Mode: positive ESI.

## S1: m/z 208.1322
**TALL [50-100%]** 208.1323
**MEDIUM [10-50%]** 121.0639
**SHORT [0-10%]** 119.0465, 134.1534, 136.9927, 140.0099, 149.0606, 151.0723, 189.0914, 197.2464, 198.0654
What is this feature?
Tentative composition C12H18NO2+. (p = 0.83). Elutes at 102 s.
Peaks: 121.0639 = C8H9O+ loss of C4H9NO | 208.1323 = precursor

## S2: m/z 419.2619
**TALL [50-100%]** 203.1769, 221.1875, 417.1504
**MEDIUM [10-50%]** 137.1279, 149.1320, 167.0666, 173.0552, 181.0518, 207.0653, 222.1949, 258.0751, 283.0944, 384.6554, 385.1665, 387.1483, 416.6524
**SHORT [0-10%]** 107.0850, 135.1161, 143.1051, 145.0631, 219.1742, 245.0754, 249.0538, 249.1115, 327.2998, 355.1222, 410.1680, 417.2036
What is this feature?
Tentative composition C21H39O8+. Much of the strong signal is not assigned to this ion. Elutes at 182 s.

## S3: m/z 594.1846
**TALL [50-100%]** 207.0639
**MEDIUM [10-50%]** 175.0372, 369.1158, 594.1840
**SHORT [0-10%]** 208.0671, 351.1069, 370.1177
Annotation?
Candidate ion formulas, none certain: C28H33N3NaO8S+, score 0.10. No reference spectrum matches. Elutes at 106 s.

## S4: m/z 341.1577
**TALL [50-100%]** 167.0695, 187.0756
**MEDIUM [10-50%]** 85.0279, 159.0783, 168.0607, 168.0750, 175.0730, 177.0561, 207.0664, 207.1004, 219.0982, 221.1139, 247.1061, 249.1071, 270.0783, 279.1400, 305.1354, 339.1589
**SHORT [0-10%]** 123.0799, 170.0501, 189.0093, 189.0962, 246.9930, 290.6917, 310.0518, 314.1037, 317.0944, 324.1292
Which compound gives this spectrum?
Small ions: 167.0695 C9H11O3+, 123.0799 C8H11O+, 85.0279 C4H5O2+. No formula scored well. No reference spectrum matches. Elutes at 180 s.

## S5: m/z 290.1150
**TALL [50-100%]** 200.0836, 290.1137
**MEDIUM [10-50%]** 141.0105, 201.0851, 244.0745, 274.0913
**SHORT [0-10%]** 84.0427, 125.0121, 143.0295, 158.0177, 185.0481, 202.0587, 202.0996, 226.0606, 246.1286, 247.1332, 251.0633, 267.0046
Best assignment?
Candidate ion formulas, none certain: C11H20N3O4S+, score 0.25. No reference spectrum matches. Elutes at 41 s.

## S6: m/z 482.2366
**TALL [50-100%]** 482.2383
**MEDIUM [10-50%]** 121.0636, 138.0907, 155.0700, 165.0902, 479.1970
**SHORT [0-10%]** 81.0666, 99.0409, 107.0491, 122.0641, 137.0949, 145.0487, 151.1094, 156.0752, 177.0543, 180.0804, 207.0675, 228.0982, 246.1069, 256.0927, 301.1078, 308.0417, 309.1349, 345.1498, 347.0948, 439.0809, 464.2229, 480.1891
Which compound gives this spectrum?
Small ions: 165.0902 C10H13O2+, 145.0487 C6H9O4+, 138.0907 C8H12NO+, 137.0949 C9H13O+, 121.0636 C8H9O+. No formula scored well. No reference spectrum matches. Elutes at 107 s.

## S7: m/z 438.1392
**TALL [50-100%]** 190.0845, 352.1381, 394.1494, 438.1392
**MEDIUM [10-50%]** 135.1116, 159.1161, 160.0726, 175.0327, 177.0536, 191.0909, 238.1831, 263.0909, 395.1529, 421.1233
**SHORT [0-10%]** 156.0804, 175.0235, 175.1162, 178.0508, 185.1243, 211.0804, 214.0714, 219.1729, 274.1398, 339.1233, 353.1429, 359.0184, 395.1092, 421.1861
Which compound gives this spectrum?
Neutral losses: CO2 to 394.1494, C3H2O3 to 352.1381. Small ions: 159.1161 C12H15+, 135.1116 C5H15N2O2+. No formula scored well. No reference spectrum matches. Elutes at 112 s.

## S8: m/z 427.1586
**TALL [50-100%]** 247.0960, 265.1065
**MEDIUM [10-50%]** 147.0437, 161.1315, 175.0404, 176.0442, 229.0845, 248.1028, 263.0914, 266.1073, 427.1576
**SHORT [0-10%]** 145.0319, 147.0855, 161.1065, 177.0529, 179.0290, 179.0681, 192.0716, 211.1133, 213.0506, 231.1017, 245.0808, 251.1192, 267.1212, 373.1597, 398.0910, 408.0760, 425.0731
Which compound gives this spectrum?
Neutral losses: C6H10O5 to 265.1065, C6H12O6 to 247.0960. Small ions: 161.1315 C12H17+, 161.1065 C10H13N2+. No formula scored well. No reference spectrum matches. Elutes at 113 s.

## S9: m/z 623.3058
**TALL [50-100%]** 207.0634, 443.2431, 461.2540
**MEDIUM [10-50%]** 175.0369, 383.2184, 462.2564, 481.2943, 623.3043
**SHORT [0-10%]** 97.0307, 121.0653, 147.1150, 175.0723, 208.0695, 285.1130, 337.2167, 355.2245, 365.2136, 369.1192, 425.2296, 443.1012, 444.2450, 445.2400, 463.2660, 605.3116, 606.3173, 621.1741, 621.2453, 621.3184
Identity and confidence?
Neutral losses: C6H10O5 to 461.2540, C6H12O6 to 443.2431. No formula scored well. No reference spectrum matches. Elutes at 205 s.

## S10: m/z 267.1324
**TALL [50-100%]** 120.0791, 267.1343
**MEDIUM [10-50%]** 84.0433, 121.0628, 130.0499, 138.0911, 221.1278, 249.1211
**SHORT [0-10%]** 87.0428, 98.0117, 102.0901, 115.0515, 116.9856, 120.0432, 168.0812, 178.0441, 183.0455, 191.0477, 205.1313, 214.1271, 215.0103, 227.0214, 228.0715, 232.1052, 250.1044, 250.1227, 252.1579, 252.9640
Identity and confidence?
Neutral losses: H2O to 249.1211, CH2O2 to 221.1278, C5H7NO3 to 138.0911. Small ions: 87.0428 C4H7O2+, 84.0433 C4H6NO+. No formula scored well. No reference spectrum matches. Elutes at 73 s.

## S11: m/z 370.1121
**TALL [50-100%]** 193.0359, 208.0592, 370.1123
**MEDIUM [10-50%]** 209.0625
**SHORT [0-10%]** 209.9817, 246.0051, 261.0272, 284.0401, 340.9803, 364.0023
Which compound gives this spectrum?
Tentative composition C16H20NO9+. This scan alone may not settle the call. (p = 0.53). Elutes at 73 s.
Peaks: 193.0359 = C9H7NO4+• | 208.0592 = C10H10NO4+ | 370.1123 = precursor

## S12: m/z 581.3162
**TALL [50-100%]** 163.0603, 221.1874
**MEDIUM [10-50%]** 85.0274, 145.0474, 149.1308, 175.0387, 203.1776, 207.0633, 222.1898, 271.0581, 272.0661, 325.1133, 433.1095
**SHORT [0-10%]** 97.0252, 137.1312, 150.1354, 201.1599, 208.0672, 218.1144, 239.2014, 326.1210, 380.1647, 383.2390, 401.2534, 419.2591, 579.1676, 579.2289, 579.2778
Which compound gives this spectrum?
Small ions: 137.1312 C10H17+, 85.0274 C4H5O2+. No formula scored well. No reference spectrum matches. Elutes at 164 s.

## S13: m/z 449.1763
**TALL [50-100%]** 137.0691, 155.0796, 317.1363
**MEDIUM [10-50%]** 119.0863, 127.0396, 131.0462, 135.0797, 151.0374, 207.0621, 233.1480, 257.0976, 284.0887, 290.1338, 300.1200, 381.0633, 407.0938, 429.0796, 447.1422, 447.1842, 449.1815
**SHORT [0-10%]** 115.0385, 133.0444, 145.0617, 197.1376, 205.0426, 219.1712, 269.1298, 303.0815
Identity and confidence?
Small ions: 135.0797 C9H11O+, 115.0385 C5H7O3+. No formula scored well. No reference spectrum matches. Elutes at 100 s.

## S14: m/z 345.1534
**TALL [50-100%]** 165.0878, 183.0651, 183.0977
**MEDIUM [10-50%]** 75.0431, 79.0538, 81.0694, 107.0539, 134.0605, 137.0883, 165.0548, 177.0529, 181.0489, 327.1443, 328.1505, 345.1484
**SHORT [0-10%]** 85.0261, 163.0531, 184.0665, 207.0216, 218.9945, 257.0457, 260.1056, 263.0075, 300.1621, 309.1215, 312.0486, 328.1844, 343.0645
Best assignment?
Small ions: 81.0694 C6H9+, 79.0538 C6H7+, 75.0431 C3H7O2+. No formula scored well. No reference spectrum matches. Elutes at 128 s.

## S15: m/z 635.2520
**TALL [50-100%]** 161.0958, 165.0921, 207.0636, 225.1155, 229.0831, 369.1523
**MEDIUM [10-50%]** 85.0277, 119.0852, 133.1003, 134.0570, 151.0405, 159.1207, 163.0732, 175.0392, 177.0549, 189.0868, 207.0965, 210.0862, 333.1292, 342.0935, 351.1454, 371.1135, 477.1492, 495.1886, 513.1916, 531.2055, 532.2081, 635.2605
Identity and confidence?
Small ions: 133.1003 C10H13+, 119.0852 C9H11+, 85.0277 C4H5O2+. No formula scored well. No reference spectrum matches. Elutes at 194 s.

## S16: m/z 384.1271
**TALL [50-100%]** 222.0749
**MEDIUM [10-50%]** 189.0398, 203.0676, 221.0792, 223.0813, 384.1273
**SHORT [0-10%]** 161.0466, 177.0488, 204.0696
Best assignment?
Tentative composition C17H22NO9+. This scan alone may not settle the call. (p = 0.71). Elutes at 145 s.
Peaks: 189.0398 = C10H7NO3+• | 221.0792 = C12H13O4+ | 222.0749 = C11H12NO4+ | 384.1273 = precursor

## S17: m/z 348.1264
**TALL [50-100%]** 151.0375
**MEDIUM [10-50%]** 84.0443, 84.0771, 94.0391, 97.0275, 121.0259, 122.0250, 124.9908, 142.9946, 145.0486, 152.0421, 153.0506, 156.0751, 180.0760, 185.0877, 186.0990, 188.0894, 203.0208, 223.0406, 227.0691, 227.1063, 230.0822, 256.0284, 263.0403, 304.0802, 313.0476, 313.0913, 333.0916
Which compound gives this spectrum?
Tentative composition C14H22NO9+. Much of the strong signal is not assigned to this ion. Elutes at 33 s.

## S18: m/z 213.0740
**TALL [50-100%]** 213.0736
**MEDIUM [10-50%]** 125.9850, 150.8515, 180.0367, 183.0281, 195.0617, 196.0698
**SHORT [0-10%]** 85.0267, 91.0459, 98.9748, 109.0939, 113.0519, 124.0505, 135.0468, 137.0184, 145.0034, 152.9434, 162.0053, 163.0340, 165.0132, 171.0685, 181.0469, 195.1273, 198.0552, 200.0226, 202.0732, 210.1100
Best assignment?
C10H13O5+; most likely C10H12O5 as [M+H]+. No structure assigned. Elutes at 142 s.

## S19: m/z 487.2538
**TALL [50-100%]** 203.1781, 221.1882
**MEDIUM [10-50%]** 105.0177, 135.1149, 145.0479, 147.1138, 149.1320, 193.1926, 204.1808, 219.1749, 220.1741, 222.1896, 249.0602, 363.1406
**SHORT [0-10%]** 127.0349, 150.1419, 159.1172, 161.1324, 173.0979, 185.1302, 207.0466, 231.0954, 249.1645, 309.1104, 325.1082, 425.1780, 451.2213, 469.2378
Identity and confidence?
Small ions: 105.0177 C3H5O4+. No formula scored well. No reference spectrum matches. Elutes at 206 s.

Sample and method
Source: Citrus sinensis
Instrument: maXis 4G
Preparation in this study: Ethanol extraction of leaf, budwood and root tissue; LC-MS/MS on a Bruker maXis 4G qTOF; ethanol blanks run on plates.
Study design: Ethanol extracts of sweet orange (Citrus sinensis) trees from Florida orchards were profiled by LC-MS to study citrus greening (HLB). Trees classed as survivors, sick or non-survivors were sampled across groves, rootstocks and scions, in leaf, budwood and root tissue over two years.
Extract: ethanol
Disease rating: 3
Strain: Temple scion
Setting: orchard grove
Genotype: rootstock Cleopatra Mandarin
Material: Leaf
Title: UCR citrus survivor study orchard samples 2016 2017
